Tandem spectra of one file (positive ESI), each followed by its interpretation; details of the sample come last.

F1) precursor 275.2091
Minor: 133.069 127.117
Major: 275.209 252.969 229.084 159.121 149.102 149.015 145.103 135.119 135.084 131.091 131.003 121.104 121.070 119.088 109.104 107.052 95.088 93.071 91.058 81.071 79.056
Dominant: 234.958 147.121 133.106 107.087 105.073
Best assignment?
By mass alone: 135.119 C10H15+, 107.087 C8H11+, 95.088 C7H11+, 93.071 C7H9+, 81.071 C6H9+. tR 327 s.

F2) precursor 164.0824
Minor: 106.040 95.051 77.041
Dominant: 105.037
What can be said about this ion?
Best ion formula, uncertain: C8H10N3O+. The call may need more than this one scan. Much of the strong signal is not assigned to this ion. tR 271 s.

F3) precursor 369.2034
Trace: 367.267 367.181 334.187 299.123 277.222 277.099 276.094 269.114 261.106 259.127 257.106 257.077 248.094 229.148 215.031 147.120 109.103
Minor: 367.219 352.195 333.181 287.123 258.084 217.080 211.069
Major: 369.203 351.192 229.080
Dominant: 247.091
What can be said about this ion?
Precursor loses H2O to 351.192, 2 H2O to 333.181. tR 283 s.

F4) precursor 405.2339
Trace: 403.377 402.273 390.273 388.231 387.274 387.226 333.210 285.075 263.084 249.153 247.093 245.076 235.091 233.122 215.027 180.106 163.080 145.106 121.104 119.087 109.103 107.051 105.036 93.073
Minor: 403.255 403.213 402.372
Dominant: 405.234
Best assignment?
Precursor loses H2O to 387.226. By mass alone: 109.103 C8H13+. tR 290 s.

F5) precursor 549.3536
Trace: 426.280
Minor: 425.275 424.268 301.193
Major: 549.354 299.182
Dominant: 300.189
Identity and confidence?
Candidate ion formulas, none certain: C30H49N2O7+ 0.09. tR 273 s.

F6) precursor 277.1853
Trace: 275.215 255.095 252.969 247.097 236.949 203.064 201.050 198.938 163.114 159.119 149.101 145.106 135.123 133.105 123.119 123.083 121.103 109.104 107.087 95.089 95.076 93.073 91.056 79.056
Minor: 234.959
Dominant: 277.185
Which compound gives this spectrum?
No confident match or formula. tR 320 s.

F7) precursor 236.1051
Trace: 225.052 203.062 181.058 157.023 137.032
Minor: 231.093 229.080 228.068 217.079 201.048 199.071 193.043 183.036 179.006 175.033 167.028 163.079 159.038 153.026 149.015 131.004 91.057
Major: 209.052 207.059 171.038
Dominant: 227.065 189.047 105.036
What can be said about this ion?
Unknown. tR 292 s.

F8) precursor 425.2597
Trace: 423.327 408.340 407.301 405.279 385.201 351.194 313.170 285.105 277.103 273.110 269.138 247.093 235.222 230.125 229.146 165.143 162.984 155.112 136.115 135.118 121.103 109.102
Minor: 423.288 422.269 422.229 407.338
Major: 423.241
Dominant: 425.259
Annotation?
By mass alone: 135.118 C10H15+, 121.103 C9H13+. tR 286 s.

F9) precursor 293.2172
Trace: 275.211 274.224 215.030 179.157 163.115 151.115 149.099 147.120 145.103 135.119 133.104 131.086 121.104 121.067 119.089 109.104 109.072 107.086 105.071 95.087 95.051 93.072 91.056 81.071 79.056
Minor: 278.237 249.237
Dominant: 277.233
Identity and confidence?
By mass alone: 81.071 C6H9+, 79.056 C6H7+. tR 266 s.

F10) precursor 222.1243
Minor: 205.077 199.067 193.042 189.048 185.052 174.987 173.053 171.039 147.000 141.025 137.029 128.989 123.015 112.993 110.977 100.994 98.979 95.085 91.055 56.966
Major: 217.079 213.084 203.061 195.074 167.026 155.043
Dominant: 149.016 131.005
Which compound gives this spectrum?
Not annotated. tR 266 s.

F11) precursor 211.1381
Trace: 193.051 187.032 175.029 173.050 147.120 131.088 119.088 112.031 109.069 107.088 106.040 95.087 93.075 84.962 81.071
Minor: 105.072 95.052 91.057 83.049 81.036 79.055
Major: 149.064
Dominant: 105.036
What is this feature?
No annotation. tR 299 s.

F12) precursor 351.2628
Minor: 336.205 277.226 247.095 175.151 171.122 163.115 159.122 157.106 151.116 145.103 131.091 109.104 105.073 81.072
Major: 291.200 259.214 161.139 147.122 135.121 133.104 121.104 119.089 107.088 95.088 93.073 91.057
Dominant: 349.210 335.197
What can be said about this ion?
By mass alone: 161.139 C6H17N4O+. tR 329 s.

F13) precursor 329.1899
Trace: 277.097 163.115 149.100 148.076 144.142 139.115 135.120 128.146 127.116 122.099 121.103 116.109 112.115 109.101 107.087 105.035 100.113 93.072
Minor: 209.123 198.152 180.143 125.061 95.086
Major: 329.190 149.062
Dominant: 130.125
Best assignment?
By mass alone: 121.103 C9H13+, 116.109 C6H14NO+, 107.087 C8H11+, 100.113 C6H14N+. tR 260 s.

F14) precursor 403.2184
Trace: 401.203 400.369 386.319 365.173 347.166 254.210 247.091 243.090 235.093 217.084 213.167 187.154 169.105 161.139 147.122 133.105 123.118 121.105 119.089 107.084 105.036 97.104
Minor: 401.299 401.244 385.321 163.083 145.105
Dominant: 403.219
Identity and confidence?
By mass alone: 123.118 C9H15+. tR 304 s.

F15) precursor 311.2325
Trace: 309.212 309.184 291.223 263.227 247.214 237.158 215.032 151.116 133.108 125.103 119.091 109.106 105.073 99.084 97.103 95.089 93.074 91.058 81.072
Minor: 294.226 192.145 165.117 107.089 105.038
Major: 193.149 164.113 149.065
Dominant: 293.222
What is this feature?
Best ion formula, uncertain: C17H31N2O3+. tR 376 s.

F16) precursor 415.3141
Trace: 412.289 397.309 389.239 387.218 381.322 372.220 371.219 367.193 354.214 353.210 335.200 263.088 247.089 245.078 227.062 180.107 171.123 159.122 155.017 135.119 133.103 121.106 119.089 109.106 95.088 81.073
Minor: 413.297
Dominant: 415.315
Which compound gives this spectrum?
By mass alone: 135.119 C10H15+, 95.088 C7H11+. tR 332 s.

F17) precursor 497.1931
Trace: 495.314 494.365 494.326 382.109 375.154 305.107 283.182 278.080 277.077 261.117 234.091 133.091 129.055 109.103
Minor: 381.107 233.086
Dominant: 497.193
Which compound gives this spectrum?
Candidate ion formulas, none certain: C26H29N2O8+ 0.10. tR 340 s.

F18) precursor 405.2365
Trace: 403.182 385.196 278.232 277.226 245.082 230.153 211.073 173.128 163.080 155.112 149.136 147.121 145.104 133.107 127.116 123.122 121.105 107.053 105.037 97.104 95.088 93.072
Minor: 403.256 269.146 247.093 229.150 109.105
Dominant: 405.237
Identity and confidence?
By mass alone: 93.072 C7H9+. tR 335 s.

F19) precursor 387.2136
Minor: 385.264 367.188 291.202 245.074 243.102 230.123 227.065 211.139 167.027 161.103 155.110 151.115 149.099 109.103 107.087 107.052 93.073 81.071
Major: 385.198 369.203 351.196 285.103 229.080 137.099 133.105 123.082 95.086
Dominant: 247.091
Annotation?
Precursor loses H2O to 369.203. By mass alone: 109.103 C8H13+, 107.087 C8H11+, 81.071 C6H9+. tR 285 s.

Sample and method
Organism: Homo sapiens
Acquired on: impact
Clinical group: type 1 diabetes
Material: feces
Method: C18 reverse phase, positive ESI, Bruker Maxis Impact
Extract: methanol-water (1:1)
Study: SEED Grants - - Fecal
